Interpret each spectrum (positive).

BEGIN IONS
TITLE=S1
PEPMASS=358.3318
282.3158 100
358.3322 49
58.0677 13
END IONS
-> Best ion formula, uncertain: C21H44NO3+. RT = 5.5 min.
Peak assignments: 358.3322: precursor; 282.3158: C19H40N+ loss of C2H4O3

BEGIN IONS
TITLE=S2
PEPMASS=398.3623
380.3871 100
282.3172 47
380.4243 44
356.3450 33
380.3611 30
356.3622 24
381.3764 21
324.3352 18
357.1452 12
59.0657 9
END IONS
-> The ion is C24H48NO3+. A better scan would help confirm this. RT = 5.5 min

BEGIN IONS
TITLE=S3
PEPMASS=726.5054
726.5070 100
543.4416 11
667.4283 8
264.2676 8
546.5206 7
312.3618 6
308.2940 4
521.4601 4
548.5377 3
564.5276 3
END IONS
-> Likely the lipid PC 30:1 (C38H74NO8P, [M+Na]+). A better scan would help confirm this. RT = 5.5 min.
Peak assignments: 726.5070: precursor; 667.4283: C35H65NaO8P+ loss of C3H9N; 543.4416: C35H59O4+; 521.4601: C36H59NO+•; 312.3618: C21H46N+

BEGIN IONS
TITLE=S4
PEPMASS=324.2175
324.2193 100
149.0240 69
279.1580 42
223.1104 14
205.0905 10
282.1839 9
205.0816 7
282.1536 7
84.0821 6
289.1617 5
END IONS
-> Best ion formula, uncertain: C18H30NO4+. A better scan would help confirm this. RT = 5.5 min.
Peak assignments: 324.2193: precursor; 282.1839: C16H26O4+•; 279.1580: C16H23O4+ loss of C2H7N; 149.0240: C8H5O3+

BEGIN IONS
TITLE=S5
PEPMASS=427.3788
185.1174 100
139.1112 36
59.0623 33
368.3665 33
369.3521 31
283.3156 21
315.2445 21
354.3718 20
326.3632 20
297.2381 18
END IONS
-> Likely formula C26H50O4 ([M+H]+, ion C26H51O4+). RT = 5.5 min

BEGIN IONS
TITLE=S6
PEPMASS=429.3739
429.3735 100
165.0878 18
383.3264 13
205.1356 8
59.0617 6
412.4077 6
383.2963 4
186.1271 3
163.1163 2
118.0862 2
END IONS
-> The ion is C29H49O2+. A better scan would help confirm this. RT = 5.5 min

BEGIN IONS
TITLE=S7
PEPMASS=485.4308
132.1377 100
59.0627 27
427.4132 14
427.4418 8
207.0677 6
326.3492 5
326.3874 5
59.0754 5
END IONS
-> Fragments with one fitting formula: 132.1377 C7H18NO+. Candidate ion formulas, none certain: C28H57N2O4+ 0.33. RT = 5.5 min

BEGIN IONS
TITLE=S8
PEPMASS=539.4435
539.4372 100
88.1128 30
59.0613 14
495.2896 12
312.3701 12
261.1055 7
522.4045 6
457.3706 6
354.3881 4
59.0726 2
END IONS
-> Best ion formula, uncertain: C31H59N2O5+. Another ion of the same compound would help confirm this. RT = 5.5 min

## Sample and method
Source: Mus musculus
Strain: C57BL/6
Time: 24 weeks of age
Material: dorsal root ganglia
Treatment: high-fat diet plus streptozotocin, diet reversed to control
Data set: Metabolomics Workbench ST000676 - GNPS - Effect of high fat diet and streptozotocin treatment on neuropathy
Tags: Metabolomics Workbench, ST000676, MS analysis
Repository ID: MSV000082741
